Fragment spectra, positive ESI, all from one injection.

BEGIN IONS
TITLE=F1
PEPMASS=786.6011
184.072 100
786.598 46 C44H85NO8P+ precursor
783.573 7
185.073 7
86.096 4 C5H12N+
783.496 4
782.569 4
784.586 3
146.979 3
124.995 2
504.343 2
END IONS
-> Ion formula probably C44H85NO8P+. A better scan would help confirm this. Observed at 535 s.

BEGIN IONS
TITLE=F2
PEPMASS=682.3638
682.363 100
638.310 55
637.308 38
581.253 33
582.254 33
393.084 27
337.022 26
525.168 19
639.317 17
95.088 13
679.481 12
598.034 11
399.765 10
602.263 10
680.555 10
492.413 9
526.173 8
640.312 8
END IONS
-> Precursor loses C3H6 to 640.312, C2H7N to 637.308. No formula scored well. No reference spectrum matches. Observed at 616 s.

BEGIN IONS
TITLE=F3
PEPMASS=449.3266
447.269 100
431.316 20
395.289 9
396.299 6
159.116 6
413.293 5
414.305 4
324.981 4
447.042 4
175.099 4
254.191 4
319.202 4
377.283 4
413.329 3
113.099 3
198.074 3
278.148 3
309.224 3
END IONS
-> Ion formula probably C27H45O5+. A better scan would help confirm this. Much of the strong signal is not assigned to this ion. Observed at 258 s.

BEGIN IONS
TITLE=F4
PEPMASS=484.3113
484.312 100 C23H42N5O6+ precursor
169.096 16 C8H13N2O2+
282.177 13
141.101 11 C7H13N2O+
395.263 7 C20H35N4O4+ (C3H7NO2 lost)
371.229 7
211.143 6 C11H19N2O2+
86.096 6 C5H12N+
482.262 5
183.147 5 C10H19N2O+
367.271 4
170.096 3
213.120 3
295.136 2 C13H19N4O4+
157.133 2 C8H17N2O+
481.262 2
254.187 2 C18H24N+
229.156 2 C16H21O+
END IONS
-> Ion formula probably C23H42N5O6+. Observed at 164 s.
Structure candidates for C23H41N5O6 [M+H]+, most likely first: CCC(C)C(NC(=O)C(C)NC(=O)C1CCCN1)C(=O)NC(C(=O)NC(C)C(=O)O)C(C)CC (in silico) 11%; something else 89%

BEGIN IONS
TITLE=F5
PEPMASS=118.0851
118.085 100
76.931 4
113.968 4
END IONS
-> Ion formula probably C5H12NO2+. A better scan would help confirm this. Observed at 439 s.

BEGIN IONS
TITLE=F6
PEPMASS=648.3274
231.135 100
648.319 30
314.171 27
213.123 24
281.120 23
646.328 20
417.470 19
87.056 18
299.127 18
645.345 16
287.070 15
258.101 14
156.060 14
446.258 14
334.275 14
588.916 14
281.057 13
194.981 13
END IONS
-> Small ions: 87.056 C3H7N2O+. No formula scored well. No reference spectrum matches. Observed at 151 s.

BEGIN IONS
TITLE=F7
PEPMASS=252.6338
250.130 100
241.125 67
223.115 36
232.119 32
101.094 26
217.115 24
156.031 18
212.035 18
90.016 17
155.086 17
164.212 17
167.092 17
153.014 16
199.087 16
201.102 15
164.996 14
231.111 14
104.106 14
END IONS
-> No formula scored well. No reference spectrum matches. Observed at 255 s.

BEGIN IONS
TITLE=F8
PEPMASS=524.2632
524.263 100 C25H43NNaO7S+ precursor
148.002 38
506.251 20 C25H41NNaO6S+ (H2O lost)
115.084 13
507.230 13 C25H40NaO7S+ (NH3 lost)
231.170 11
120.081 11 C8H10N+
512.254 11
110.072 10
192.093 10
381.246 10
229.157 10
351.192 10
109.063 9
171.076 9 C10H12NaO+
488.245 9
512.758 9
160.048 9
END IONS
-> Ion formula probably C25H43NNaO7S+. A better scan would help confirm this. Observed at 209 s.

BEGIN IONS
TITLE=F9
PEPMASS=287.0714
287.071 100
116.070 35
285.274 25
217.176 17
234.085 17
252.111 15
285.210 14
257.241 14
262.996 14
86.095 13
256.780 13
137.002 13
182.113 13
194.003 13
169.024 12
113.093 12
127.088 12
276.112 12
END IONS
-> Small ions: 116.070 C5H10NO2+, 86.095 C5H12N+. Often a marker: 86.095 (leucine or isoleucine immonium); isomers are possible. No formula scored well. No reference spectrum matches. Observed at 153 s.

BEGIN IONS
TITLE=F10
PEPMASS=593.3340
301.153 100
180.101 30 C10H14NO2+
593.333 19 C33H45N4O6+ precursor
302.155 15
273.160 9
303.163 7 C12H23N4O5+
184.070 7 C7H10N3O3+
591.312 6
305.182 5
466.227 3
590.480 3
299.140 3
591.487 2
352.259 2
146.981 2
181.103 2
END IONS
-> C33H45N4O6+; most likely C33H44N4O6 as [M+H]+. No structure assigned. Class: Tetrapyrroles and derivatives. A better scan would help confirm this. Observed at 472 s.
Structure candidates for C33H44N4O6 [M+H]+, most likely first: CCC1=C(C)C(Cc2[nH]c(Cc3[nH]c(CC4NC(=O)C(C)C4CC)c(C)c3CCC(=O)O)c(CCC(=O)O)c2C)=NC1=O 30%; CCC1=C(C)C(Cc2[nH]c(Cc3[nH]c(CC4NC(=O)C(CC)=C4C)c(C)c3CCC(=O)O)c(CCC(=O)O)c2C)NC1=O 5%; something else 65%

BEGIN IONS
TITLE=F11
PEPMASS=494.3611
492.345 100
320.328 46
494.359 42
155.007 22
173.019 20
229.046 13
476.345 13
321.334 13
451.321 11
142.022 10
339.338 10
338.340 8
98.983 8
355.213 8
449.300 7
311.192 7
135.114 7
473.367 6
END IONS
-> Ion formula probably C25H53NO6P+. A better scan would help confirm this. Observed at 528 s.

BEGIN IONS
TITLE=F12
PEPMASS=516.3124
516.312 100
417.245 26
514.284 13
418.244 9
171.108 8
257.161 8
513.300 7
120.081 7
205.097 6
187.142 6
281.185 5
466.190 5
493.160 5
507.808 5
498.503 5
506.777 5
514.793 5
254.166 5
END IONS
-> No formula scored well. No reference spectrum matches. Observed at 158 s.

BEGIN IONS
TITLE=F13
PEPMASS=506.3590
506.359 100 C26H53NO6P+ precursor
104.106 50 C5H14NO+
184.072 29 C5H15NO4P+
124.999 9 C2H6O4P+
504.348 9
337.274 8
363.281 8
503.348 7
504.306 6
105.107 4
121.098 3
185.075 3
240.098 3
166.063 3
364.288 3
93.072 3
119.082 3
503.288 2
END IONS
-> A weak lead: LPC O-18:2, C26H52NO6P, [M+H]+. Observed at 448 s.

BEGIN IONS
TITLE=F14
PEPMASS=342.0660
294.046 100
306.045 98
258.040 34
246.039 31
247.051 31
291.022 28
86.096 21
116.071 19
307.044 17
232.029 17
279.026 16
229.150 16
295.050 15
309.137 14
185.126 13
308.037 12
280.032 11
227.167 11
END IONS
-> Precursor loses 2 H2O to 306.045. Small ions: 116.071 C5H10NO2+, 86.096 C5H12N+. Often a marker: 86.096 (leucine or isoleucine immonium); isomers are possible. No formula scored well. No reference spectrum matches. Observed at 139 s.

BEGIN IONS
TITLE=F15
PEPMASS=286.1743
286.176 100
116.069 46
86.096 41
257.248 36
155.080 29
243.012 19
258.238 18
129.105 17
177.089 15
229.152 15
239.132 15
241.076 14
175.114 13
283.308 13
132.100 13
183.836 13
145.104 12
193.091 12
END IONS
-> Ion formula probably C13H24N3O4+. A better scan would help confirm this. Observed at 140 s.

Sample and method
Source: Mus musculus
Mass spectrometer: maXis
Preparation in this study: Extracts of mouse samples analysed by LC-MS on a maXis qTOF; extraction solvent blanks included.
Sample: genotype: wild type; model: MUP-uPA
Title: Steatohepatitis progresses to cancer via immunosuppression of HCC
